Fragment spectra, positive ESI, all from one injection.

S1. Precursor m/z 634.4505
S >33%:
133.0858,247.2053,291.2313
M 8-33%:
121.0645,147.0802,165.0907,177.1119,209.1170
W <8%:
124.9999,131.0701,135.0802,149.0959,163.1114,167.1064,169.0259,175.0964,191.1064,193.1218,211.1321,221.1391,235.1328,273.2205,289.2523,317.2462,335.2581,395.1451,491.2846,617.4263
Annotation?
[M+NH4]+ of C33H60O10; best candidate, uncertain: Nonoxynol-9, CCCCCCCCCc1ccc(OCCOCCOCCOCCOCCOCCOCCOCCOCCO)cc1. Likely class: Phenol ethers. RT 392 s.
Ranked candidates for C33H60O10 [M+NH4]+: 0.52 Nonoxynol-9, CCCCCCCCCc1ccc(OCCOCCOCCOCCOCCOCCOCCOCCOCCO)cc1; 0.07 CCC(C)CCC(CC)c1ccc(OCCOCCOCCOCCOCCOCCOCCOCCOCCO)cc1; 0.06 CCC(C)CC(C)(CC)c1ccc(OCCOCCOCCOCCOCCOCCOCCOCCOCCO)cc1; 0.05 CCCCCCC(C)(C)c1ccc(OCCOCCOCCOCCOCCOCCOCCOCCOCCO)cc1; 0.30 other
Peak formulas, by exact mass: 121.0645: C8H9O+; 131.0701: C6H11O3+; 133.0858: C6H13O3+; 147.0802: C10H11O+; 149.0959: C10H13O+; 163.1114: C11H15O+; 165.0907: C10H13O2+; 177.1119: C8H17O4+; 191.1064: C12H15O2+; 209.1170: C12H17O3+; 247.2053: C17H27O+; 273.2205: C19H29O+; 291.2313: C19H31O2+; 335.2581: C21H35O3+

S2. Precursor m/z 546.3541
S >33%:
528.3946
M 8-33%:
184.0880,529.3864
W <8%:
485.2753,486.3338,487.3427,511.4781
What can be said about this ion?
The ion is C28H53NO7P+. A better scan would help confirm this. Some main peaks are unassigned, so the spectrum may be mixed. RT 448 s.

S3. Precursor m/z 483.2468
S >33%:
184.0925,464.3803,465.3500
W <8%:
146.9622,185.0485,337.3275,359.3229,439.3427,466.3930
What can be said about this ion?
Best ion formula, uncertain: C23H41NaO7P+. This ion alone may not settle the call. Some main peaks are unassigned, so the spectrum may be mixed. RT 414 s.

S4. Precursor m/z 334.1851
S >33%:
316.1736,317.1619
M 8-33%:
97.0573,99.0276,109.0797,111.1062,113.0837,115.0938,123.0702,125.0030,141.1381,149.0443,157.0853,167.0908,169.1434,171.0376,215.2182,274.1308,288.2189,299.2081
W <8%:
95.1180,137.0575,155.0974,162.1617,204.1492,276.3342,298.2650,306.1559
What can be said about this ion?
Best ion formula, uncertain: C15H28NO7+. RT 426 s.

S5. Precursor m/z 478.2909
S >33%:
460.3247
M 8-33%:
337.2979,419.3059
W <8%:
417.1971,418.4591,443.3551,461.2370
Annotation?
The ion is C23H45NO7P+. A better scan would help confirm this. RT 433 s.

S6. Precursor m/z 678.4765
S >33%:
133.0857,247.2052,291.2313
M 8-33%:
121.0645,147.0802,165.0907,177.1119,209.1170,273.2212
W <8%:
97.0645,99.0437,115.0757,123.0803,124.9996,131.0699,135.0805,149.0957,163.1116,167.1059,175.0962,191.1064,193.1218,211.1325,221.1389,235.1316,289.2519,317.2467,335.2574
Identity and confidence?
Tentatively CCCCCCCCCc1ccc(OCCOCCOCCOCCOCCOCCOCCOCCOCCOCCO)cc1 or a related isomer (C35H64O11, [M+NH4]+). Likely class: Phenol ethers. RT 389 s.
Ranked candidates for C35H64O11 [M+NH4]+: 0.34 CCCCCCCCCc1ccc(OCCOCCOCCOCCOCCOCCOCCOCCOCCOCCO)cc1; 0.06 CC(C)CC(C)CC(C)c1ccc(OCCOCCOCCOCCOCCOCCOCCOCCOCCOCCO)cc1; 0.06 CCC(C)CCC(CC)c1ccc(OCCOCCOCCOCCOCCOCCOCCOCCOCCOCCO)cc1; 0.04 CCCCCCC(C)(C)c1ccc(OCCOCCOCCOCCOCCOCCOCCOCCOCCOCCO)cc1; 0.03 CC(C)CCCCCCc1ccc(OCCOCCOCCOCCOCCOCCOCCOCCOCCOCCO)cc1; 0.47 other
Peak formulas, by exact mass: 121.0645: C8H9O+; 131.0699: C6H11O3+; 133.0857: C6H13O3+; 147.0802: C10H11O+; 149.0957: C10H13O+; 163.1116: C11H15O+; 165.0907: C10H13O2+; 175.0962: C8H15O4+; 177.1119: C8H17O4+; 191.1064: C12H15O2+; 193.1218: C12H17O2+; 209.1170: C12H17O3+; 247.2052: C17H27O+; 273.2212: C19H29O+; 291.2313: C19H31O2+

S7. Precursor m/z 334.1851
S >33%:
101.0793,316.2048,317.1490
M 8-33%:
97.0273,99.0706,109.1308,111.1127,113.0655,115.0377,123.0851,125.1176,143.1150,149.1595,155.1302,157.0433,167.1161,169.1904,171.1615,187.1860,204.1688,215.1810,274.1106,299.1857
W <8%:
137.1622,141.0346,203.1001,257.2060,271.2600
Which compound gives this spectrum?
The ion is C15H28NO7+. A better scan would help confirm this. RT 392 s.

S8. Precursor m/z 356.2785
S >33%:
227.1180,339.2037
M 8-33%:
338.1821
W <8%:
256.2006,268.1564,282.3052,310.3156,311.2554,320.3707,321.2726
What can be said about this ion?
Best ion formula, uncertain: C20H38NO4+. A better scan would help confirm this. Some main peaks are unassigned, so the spectrum may be mixed. RT 388 s.

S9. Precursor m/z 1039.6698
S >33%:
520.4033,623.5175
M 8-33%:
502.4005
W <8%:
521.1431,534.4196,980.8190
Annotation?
Best ion formula, uncertain: C52H101N2O14P2+. A better scan would help confirm this. Some main peaks are unassigned, so the spectrum may be mixed. RT 413 s.

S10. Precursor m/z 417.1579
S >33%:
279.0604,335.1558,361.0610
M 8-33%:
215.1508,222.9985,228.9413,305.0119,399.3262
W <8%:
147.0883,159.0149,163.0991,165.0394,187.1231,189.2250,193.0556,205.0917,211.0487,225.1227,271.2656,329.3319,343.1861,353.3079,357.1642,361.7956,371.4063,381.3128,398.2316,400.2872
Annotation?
Best ion formula, uncertain: C19H31O6P2+. A better scan would help confirm this. RT 396 s.

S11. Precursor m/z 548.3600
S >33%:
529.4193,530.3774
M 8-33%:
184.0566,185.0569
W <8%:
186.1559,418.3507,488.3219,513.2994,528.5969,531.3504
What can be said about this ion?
Best ion formula, uncertain: C28H53NO7P+. What was isolated is the M+2 isotope of that ion. RT 443 s.

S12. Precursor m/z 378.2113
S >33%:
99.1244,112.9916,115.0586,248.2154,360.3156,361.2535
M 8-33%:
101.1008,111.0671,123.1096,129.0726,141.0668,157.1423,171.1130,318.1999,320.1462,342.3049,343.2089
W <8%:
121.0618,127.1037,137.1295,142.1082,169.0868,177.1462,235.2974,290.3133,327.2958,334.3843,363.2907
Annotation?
By mass alone: 171.1130 C8H15N2O2+, 142.1082 C5H12N5+. RT 388 s.

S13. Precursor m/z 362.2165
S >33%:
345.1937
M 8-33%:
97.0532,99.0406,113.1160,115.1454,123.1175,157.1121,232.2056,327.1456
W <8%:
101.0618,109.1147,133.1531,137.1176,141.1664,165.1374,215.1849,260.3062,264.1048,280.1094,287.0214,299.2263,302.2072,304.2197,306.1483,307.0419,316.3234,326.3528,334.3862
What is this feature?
The ion is C17H32NO7+. A better scan would help confirm this. RT 396 s.

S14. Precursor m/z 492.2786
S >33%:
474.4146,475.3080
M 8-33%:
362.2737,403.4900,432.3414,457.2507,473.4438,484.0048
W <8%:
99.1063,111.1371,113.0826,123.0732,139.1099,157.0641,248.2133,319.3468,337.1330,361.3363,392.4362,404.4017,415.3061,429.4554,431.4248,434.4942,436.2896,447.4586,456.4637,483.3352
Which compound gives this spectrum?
The ion is C23H42NO10+. A better scan would help confirm this. RT 435 s.

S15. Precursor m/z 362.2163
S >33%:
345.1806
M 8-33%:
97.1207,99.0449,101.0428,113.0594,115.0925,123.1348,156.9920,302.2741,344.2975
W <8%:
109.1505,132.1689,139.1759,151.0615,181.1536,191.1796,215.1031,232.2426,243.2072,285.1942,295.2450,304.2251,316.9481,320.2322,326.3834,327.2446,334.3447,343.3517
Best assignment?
The ion is C17H32NO7+. A better scan would help confirm this. RT 430 s.

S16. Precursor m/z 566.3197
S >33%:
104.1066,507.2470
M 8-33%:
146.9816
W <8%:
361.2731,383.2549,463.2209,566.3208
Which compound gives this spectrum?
Probably LPC 20:4, C28H50NO7P, as [M+Na]+. RT 404 s.
Peak formulas, by exact mass: 104.1066: C5H14NO+; 146.9816: C2H5NaO4P+; 507.2470: C25H41NaO7P+; 566.3208: precursor

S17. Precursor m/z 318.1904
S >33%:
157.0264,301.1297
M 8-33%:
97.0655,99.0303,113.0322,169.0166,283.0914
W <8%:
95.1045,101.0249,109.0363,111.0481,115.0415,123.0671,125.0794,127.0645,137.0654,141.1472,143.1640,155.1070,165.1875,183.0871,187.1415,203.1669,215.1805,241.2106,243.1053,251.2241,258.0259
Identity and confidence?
The ion is C15H28NO6+. A better scan would help confirm this. Some main peaks are unassigned, so the spectrum may be mixed. RT 427 s.

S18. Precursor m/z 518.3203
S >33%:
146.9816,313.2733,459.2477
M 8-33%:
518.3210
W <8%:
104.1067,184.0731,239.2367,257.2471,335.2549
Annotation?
Tentatively the lipid LPC 16:0 (C24H50NO7P, [M+Na]+). RT 437 s.
Peak formulas, by exact mass: 146.9816: C2H5NaO4P+; 313.2733: C19H37O3+; 459.2477: C21H41NaO7P+; 518.3210: precursor

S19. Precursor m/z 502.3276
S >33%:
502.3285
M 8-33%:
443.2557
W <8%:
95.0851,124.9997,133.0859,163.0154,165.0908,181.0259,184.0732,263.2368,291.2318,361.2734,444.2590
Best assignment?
Best ion formula, uncertain: C26H49NO6P+. RT 412 s.
Peak formulas, by exact mass: 124.9997: C2H6O4P+; 163.0154: C5H8O4P+; 181.0259: C5H10O5P+; 184.0732: C5H15NO4P+; 361.2734: C23H37O3+; 443.2557: C23H40O6P+; 502.3285: precursor

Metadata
Instrument: LTQ Velos ETD
Sample: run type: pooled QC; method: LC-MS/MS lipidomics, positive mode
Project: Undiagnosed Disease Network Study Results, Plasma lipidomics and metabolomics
